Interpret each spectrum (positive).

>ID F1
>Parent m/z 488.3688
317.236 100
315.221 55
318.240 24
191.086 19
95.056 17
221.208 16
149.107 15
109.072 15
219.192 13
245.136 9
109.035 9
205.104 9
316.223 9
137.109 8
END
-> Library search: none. Formula: undetermined. Small ions: 149.107 C9H13N2+. RT = 382 s

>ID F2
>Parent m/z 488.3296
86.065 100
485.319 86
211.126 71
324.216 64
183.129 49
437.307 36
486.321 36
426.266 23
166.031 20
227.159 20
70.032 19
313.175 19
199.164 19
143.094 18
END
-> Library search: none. Formula: undetermined. RT = 317 s

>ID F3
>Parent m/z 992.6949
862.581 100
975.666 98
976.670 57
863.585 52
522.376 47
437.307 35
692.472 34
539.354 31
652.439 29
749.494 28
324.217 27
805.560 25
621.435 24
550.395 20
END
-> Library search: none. Formula: undetermined. Precursor loses NH3 to 975.666. RT = 318 s

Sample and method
Source: Amanita phalloides
MS platform: impact HD
Setting: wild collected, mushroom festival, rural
Extract: methanol
Material: mushroom fruiting body tissue
Dataset: Mount Pisgah Mushrooms 2019 Samples
Keywords: Mushrooms, Mount Pisgah
MassIVE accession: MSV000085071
